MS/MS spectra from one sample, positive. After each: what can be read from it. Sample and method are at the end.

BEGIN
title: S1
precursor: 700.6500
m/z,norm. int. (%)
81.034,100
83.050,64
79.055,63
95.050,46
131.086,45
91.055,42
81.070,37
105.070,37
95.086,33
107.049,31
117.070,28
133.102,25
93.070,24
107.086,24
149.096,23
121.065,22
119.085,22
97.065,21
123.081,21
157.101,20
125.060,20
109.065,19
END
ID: Low-mass fragments fit 157.101 C12H13+, 131.086 C10H11+, 125.060 C7H9O2+, 123.081 C8H11O+, 121.065 C8H9O+, 119.085 C9H11+, 117.070 C9H9+, 109.065 C7H9O+, 107.086 C8H11+, 107.049 C7H7O+, 105.070 C8H9+, 97.065 C6H9O+, 95.086 C7H11+, 95.050 C6H7O+, 93.070 C7H9+, 91.055 C7H7+, 83.050 C5H7O+, 81.070 C6H9+, 81.034 C5H5O+, 79.055 C6H7+. No formula scored well. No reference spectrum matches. RT = 244 s

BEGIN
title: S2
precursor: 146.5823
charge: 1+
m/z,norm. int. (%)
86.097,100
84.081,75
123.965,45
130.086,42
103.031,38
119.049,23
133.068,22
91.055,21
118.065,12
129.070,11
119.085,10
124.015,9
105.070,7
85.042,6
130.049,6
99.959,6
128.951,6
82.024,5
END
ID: No formula scored well. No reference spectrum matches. RT = 244 s

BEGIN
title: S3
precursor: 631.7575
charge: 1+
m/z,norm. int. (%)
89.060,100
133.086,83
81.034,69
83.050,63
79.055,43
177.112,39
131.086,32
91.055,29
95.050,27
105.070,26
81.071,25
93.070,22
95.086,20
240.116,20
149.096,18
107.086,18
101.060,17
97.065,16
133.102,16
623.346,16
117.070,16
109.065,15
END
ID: Low-mass fragments fit 131.086 C10H11+, 117.070 C9H9+, 109.065 C7H9O+, 107.086 C8H11+, 105.070 C8H9+, 101.060 C5H9O2+, 97.065 C6H9O+, 95.086 C7H11+, 95.050 C6H7O+, 93.070 C7H9+, 91.055 C7H7+, 89.060 C4H9O2+, 83.050 C5H7O+, 81.071 C6H9+, 81.034 C5H5O+, 79.055 C6H7+. No formula scored well. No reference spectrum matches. RT = 242 s

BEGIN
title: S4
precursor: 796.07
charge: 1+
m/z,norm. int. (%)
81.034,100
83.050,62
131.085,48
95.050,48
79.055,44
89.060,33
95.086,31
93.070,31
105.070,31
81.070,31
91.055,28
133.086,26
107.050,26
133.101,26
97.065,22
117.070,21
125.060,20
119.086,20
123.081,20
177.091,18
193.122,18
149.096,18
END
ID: Low-mass fragments fit 149.096 C10H13O+, 131.085 C10H11+, 125.060 C7H9O2+, 123.081 C8H11O+, 119.086 C9H11+, 117.070 C9H9+, 107.050 C7H7O+, 105.070 C8H9+, 97.065 C6H9O+, 95.086 C7H11+, 95.050 C6H7O+, 93.070 C7H9+, 91.055 C7H7+, 89.060 C4H9O2+, 83.050 C5H7O+, 81.070 C6H9+, 81.034 C5H5O+, 79.055 C6H7+. No formula scored well. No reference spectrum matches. RT = 237 s

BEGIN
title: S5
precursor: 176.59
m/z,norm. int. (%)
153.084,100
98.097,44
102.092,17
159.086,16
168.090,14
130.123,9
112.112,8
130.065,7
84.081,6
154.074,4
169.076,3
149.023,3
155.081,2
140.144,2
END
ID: No formula scored well. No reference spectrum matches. RT = 237 s

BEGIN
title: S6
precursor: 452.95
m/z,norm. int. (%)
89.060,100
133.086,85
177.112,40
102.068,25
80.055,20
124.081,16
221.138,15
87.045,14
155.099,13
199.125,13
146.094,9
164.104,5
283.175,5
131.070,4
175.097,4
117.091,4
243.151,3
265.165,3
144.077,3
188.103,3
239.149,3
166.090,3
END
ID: Low-mass fragments fit 89.060 C4H9O2+, 87.045 C4H7O2+. No formula scored well. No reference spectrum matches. RT = 247 s

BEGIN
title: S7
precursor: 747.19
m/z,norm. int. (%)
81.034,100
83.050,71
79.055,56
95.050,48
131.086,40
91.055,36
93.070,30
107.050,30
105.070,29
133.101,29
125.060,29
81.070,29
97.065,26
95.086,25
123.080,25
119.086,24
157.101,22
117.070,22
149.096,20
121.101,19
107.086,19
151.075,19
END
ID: Low-mass fragments fit 157.101 C12H13+, 149.096 C10H13O+, 131.086 C10H11+, 125.060 C7H9O2+, 121.101 C9H13+, 119.086 C9H11+, 117.070 C9H9+, 107.086 C8H11+, 107.050 C7H7O+, 105.070 C8H9+, 97.065 C6H9O+, 95.086 C7H11+, 95.050 C6H7O+, 93.070 C7H9+, 91.055 C7H7+, 83.050 C5H7O+, 81.070 C6H9+, 81.034 C5H5O+, 79.055 C6H7+. No formula scored well. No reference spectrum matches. RT = 237 s

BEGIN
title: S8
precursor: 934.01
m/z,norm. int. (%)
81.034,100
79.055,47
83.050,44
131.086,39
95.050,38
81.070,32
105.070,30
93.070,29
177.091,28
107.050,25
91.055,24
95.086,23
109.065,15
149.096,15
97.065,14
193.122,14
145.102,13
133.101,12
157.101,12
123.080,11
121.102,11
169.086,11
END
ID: Low-mass fragments fit 157.101 C12H13+, 145.102 C11H13+, 131.086 C10H11+, 123.080 C8H11O+, 121.102 C9H13+, 109.065 C7H9O+, 107.050 C7H7O+, 105.070 C8H9+, 97.065 C6H9O+, 95.086 C7H11+, 95.050 C6H7O+, 93.070 C7H9+, 91.055 C7H7+, 83.050 C5H7O+, 81.070 C6H9+, 81.034 C5H5O+, 79.055 C6H7+. No formula scored well. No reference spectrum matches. RT = 243 s

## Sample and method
Sample origin: Homo sapiens
MS platform: Q Exactive
Material: feces
Method: Q Exactive
Title: AMG SeedGrant
